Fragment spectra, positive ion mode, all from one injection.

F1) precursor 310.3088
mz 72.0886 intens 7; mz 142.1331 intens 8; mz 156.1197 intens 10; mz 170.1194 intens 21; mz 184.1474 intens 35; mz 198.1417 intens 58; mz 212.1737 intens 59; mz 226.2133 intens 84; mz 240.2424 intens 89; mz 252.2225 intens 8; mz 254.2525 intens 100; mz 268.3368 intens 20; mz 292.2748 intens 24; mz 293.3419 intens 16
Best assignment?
Ion formula probably C20H40NO+. This scan alone may not settle the call. Some main peaks are unassigned, so the spectrum may be mixed. Eluted at 19.7 min.

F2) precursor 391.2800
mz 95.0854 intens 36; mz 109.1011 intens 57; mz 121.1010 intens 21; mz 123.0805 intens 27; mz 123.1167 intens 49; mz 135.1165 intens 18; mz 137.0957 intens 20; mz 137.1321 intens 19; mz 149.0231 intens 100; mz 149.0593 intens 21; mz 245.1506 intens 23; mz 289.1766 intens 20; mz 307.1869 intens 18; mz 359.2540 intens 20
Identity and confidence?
Likely formula C24H38O4 ([M+H]+, ion C24H39O4+). This scan alone may not settle the call. Eluted at 20.0 min.
Annotated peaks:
  95.0854 = C7H11+
  109.1011 = C8H13+
  121.1010 = C9H13+
  123.0805 = C8H11O+
  123.1167 = C9H15+
  135.1165 = C10H15+
  137.0957 = C9H13O+
  137.1321 = C10H17+
  149.0231 = C8H5O3+
  149.0593 = C9H9O2+

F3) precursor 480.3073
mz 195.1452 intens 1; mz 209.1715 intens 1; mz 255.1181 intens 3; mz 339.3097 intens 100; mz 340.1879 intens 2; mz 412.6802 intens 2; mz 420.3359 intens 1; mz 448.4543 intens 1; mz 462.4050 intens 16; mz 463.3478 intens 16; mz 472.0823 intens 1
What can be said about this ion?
Composition C23H47NO7P+; not identified further. This scan alone may not settle the call. Eluted at 20.1 min.

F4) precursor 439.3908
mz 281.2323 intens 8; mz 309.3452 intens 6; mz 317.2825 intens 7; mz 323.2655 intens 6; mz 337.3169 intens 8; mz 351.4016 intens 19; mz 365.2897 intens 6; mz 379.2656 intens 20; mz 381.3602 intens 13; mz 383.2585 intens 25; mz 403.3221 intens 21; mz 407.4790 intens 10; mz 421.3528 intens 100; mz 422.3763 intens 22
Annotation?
Tentative formulas, best first: C26H51N2O3+, score 0.17. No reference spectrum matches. Eluted at 20.6 min.

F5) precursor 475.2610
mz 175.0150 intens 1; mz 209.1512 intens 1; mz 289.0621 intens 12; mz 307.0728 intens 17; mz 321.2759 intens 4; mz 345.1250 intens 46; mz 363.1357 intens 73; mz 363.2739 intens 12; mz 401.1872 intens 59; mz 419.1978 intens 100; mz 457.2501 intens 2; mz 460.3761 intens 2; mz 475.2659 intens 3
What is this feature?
Losses from the precursor: C4H8 to 419.1978. Tentative formulas, best first: C26H39N2O4S+, score 0.28. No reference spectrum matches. Eluted at 21.2 min.

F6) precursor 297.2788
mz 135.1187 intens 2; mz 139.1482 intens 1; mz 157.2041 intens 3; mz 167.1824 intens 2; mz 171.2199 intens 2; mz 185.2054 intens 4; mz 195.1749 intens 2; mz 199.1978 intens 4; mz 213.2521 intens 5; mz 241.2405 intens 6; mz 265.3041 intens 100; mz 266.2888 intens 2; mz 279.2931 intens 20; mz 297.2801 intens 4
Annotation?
Composition C19H37O2+; not identified further. This scan alone may not settle the call. Some main peaks are unassigned, so the spectrum may be mixed. Eluted at 23.7 min.

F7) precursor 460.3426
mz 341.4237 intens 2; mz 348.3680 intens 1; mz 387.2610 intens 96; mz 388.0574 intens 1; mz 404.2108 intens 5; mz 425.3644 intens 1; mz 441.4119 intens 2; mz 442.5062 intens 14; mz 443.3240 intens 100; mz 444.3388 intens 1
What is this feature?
Composition C28H46NO4+; not identified further. This scan alone may not settle the call. Some main peaks are unassigned, so the spectrum may be mixed. Eluted at 24.7 min.

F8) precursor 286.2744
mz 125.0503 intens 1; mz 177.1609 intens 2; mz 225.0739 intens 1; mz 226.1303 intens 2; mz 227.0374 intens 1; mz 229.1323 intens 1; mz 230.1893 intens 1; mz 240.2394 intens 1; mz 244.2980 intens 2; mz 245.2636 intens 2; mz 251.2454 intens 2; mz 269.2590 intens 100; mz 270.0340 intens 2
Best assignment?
Composition C17H36NO2+; not identified further. This scan alone may not settle the call. Some main peaks are unassigned, so the spectrum may be mixed. Eluted at 25.5 min.

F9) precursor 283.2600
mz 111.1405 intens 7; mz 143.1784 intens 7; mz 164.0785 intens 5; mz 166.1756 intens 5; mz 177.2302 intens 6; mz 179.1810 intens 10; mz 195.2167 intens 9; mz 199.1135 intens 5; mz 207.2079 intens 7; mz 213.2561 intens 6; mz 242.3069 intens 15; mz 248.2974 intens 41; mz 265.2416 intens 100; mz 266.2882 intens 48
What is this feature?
Ion formula probably C18H35O2+. This scan alone may not settle the call. Eluted at 28.2 min.

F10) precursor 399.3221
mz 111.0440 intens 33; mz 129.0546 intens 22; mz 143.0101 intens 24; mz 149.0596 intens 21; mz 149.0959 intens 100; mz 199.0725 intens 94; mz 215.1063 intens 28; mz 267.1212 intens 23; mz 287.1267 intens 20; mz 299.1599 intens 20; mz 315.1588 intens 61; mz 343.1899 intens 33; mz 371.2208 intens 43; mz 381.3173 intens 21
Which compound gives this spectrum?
No formula scored well. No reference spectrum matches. Eluted at 28.2 min.

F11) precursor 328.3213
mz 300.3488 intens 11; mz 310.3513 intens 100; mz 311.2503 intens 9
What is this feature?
Composition C20H42NO2+; not identified further. This scan alone may not settle the call. Some main peaks are unassigned, so the spectrum may be mixed. Eluted at 28.6 min.

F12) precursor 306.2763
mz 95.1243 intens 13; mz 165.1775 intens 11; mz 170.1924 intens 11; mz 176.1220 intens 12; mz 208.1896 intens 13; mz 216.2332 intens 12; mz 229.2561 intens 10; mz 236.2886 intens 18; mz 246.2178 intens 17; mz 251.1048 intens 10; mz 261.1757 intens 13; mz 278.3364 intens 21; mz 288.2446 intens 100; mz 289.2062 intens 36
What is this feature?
Ion formula probably C18H37NNaO+. Another ion of the same compound would help confirm this. Eluted at 30.8 min.

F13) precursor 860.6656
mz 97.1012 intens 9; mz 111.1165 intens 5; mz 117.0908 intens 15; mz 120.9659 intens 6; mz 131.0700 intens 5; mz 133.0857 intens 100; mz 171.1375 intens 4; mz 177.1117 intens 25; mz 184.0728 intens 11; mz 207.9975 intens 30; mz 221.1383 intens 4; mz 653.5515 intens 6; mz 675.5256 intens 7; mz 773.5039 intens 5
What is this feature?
Likely formula C44H90O14 ([M+NH4]+, ion C44H94NO14+). Likely class: Organooxygen compounds. Eluted at 31.1 min.
Annotated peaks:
  97.1012 = C7H13+
  111.1165 = C8H15+
  117.0908 = C6H13O2+
  131.0700 = C6H11O3+
  133.0857 = C6H13O3+
  171.1375 = C10H19O2+
  177.1117 = C8H17O4+
Chance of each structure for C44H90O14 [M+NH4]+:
  51% CCCCCCCCCCCCCCCCCCOCCOCCOCCOCCOCCOCCOCCOCCOCCOCCOCCOCCOCCO
  49% something else

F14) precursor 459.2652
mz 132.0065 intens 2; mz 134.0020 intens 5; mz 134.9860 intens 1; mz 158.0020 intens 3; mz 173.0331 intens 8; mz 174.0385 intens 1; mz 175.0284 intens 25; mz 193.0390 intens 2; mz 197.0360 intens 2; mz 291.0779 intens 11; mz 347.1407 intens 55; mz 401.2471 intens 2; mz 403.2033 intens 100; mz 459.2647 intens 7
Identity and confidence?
Ion formula probably C27H40O4P+. Eluted at 31.6 min.
Annotated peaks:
  291.0779 = C15H16O4P+
  347.1407 = C19H24O4P+
  403.2033 = C23H32O4P+
  459.2647 = C27H40O4P+ precursor

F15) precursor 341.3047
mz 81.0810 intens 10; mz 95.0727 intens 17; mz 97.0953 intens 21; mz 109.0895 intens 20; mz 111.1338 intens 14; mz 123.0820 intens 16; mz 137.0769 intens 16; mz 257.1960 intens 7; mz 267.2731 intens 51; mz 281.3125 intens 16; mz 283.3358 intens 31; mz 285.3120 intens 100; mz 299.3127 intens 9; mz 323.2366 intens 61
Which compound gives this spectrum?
Ion formula probably C21H41O3+. This scan alone may not settle the call. Eluted at 31.7 min.

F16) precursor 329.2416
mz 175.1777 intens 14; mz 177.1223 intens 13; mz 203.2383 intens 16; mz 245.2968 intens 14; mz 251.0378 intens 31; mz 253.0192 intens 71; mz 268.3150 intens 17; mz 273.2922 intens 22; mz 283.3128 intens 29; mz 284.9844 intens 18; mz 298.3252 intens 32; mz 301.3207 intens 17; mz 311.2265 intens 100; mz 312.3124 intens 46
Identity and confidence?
No formula scored well. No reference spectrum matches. Eluted at 31.8 min.

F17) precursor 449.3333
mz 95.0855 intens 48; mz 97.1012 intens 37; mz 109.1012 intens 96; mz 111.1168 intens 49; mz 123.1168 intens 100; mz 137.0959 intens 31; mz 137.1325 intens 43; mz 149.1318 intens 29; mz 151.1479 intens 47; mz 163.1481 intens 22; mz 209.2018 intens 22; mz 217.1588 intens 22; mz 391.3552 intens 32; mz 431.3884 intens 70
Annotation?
Fragments with one fitting formula: 163.1481 C12H19+, 137.1325 C10H17+, 123.1168 C9H15+, 111.1168 C8H15+, 109.1012 C8H13+, 97.1012 C7H13+, 95.0855 C7H11+. No formula scored well. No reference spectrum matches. Eluted at 31.9 min.

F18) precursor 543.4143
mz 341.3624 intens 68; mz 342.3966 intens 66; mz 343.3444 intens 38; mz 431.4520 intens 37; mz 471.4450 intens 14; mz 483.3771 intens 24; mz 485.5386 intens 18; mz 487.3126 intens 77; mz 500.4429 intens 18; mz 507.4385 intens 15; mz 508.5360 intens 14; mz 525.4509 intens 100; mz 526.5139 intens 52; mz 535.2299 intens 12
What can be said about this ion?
Losses from the precursor: HCl to 507.4385. No formula scored well. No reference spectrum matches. Eluted at 33.6 min.

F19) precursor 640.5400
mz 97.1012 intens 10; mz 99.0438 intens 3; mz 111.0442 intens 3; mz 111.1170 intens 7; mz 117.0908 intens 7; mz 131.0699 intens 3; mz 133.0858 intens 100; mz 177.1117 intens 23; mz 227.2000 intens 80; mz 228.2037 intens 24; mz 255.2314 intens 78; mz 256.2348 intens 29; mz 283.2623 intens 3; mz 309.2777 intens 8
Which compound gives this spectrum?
[M+NH4]+ of C34H70O9; a weak lead is CCCCCCCCCCCCCCCCCCOCCOCCOCCOCCOCCOCCOCCOCCO or something close to it. Likely class: Organooxygen compounds. Eluted at 34.0 min.
Annotated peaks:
  97.1012 = C7H13+
  111.1170 = C8H15+
  117.0908 = C6H13O2+
  227.2000 = C14H27O2+
  255.2314 = C16H31O2+
  309.2777 = C20H37O2+
Chance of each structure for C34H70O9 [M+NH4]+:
  57% CCCCCCCCCCCCCCCCCCOCCOCCOCCOCCOCCOCCOCCOCCO
  43% something else

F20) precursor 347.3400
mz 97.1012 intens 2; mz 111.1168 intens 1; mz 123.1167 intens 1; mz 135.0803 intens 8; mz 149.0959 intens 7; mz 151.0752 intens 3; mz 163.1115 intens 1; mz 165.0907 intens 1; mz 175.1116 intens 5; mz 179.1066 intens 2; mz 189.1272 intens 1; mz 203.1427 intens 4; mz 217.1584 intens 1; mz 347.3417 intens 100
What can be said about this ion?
Fragments with one fitting formula: 123.1167 C9H15+, 111.1168 C8H15+, 97.1012 C7H13+. No formula scored well. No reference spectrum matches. Eluted at 34.1 min.

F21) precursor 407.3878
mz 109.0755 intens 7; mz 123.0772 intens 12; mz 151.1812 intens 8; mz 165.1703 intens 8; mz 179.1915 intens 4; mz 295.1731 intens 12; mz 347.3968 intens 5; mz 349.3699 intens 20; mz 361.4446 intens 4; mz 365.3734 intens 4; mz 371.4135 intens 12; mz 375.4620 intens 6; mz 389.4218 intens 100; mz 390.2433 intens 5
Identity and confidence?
Composition C27H51O2+; not identified further. This scan alone may not settle the call. Some main peaks are unassigned, so the spectrum may be mixed. Eluted at 34.5 min.

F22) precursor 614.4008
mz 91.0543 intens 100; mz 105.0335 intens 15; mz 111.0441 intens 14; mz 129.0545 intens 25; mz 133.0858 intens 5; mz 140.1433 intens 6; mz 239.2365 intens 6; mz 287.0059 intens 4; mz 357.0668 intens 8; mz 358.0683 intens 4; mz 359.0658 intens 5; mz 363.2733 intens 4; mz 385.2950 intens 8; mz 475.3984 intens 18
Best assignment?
Likely formula C36H52O7 ([M+NH4]+, ion C36H56NO7+). Eluted at 35.1 min.
Annotated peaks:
  91.0543 = C7H7+
  105.0335 = C7H5O+
  111.0441 = C6H7O2+
  129.0545 = C6H9O3+
  239.2365 = C16H31O+
  363.2733 = C19H39O6+
  385.2950 = C22H41O5+
Chance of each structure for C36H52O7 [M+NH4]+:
  18% CCCCCCCCCCCCCCCC(=O)OCC(O)C1OC(c2ccccc2)OC2COC(c3ccccc3)OC21
  10% CC(C)CCCCCCCCCCCCC(=O)OCC(O)C1OC(c2ccccc2)OC2COC(c3ccccc3)OC21
  72% something else

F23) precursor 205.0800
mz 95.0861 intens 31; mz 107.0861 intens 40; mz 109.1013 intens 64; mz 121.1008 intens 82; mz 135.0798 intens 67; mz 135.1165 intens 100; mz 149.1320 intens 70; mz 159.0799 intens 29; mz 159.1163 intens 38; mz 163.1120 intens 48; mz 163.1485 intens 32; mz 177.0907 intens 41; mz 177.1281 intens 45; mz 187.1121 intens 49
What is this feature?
No formula scored well. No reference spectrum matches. Eluted at 35.6 min.

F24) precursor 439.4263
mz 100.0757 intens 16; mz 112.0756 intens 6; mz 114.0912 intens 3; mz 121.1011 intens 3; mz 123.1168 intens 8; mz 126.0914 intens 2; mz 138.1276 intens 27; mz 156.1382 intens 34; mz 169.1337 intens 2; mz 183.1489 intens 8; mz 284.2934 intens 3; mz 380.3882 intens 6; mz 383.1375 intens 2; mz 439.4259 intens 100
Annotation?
Fragments with one fitting formula: 138.1276 C9H16N+, 123.1168 C9H15+, 121.1011 C9H13+. Tentative formulas, best first: C27H55N2O2+, score 0.17. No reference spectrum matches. Eluted at 36.3 min.

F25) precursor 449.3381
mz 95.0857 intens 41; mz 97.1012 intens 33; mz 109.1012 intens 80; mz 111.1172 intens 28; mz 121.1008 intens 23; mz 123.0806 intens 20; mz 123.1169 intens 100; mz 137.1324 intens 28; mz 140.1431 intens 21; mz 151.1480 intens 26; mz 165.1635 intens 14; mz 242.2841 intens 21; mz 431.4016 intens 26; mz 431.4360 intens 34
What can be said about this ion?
Fragments with one fitting formula: 151.1480 C11H19+, 140.1431 C9H18N+, 137.1324 C10H17+, 123.1169 C9H15+, 111.1172 C8H15+, 109.1012 C8H13+, 97.1012 C7H13+, 95.0857 C7H11+. Tentative formulas, best first: C26H45N2O4+, score 0.11. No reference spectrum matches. Eluted at 37.5 min.

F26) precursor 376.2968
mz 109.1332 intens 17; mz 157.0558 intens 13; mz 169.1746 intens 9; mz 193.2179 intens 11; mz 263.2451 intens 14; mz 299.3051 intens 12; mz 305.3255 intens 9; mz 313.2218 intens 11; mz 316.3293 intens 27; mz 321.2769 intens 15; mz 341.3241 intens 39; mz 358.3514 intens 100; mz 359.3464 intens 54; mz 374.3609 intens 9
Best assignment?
Ion formula probably C22H43KNO+. Another ion of the same compound would help confirm this. Eluted at 38.0 min.

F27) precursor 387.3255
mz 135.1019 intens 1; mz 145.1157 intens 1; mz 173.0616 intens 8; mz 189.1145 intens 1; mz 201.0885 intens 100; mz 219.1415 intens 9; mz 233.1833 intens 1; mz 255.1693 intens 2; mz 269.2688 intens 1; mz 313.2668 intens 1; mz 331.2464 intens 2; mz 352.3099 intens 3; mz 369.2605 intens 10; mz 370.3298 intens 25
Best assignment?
Ion formula probably C24H44NaO2+. Another ion of the same compound would help confirm this. Eluted at 38.2 min.

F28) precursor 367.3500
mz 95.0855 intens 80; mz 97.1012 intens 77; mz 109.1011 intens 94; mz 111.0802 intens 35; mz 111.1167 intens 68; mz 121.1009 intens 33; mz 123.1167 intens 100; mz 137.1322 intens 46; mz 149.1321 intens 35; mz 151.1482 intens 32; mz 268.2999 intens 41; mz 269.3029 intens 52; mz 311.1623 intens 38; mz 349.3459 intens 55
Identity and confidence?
Fragments with one fitting formula: 151.1482 C11H19+, 123.1167 C9H15+, 111.1167 C8H15+, 109.1011 C8H13+, 97.1012 C7H13+, 95.0855 C7H11+. No formula scored well. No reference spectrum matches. Eluted at 38.4 min.

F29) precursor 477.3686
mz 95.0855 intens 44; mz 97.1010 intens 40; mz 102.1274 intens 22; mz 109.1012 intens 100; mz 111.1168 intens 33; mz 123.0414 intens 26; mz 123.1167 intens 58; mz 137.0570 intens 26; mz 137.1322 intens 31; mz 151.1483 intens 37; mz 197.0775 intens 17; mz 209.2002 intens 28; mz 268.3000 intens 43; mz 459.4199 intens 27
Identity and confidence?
Fragments with one fitting formula: 151.1483 C11H19+, 123.1167 C9H15+, 111.1168 C8H15+, 109.1012 C8H13+, 102.1274 C6H16N+, 97.1010 C7H13+, 95.0855 C7H11+. Tentative formulas, best first: C28H49N2O4+, score 0.35. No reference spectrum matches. Eluted at 40.0 min.

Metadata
Sample origin: Homo sapiens
MS platform: LTQ Orbitrap Velos
Preparation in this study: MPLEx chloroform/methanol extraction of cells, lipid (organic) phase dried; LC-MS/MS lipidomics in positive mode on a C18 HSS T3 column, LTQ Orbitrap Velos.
Material: primary lung fibroblasts
Method: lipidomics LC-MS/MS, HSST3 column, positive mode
Treatment: icMERS-CoV infection
Time: 12 h
Data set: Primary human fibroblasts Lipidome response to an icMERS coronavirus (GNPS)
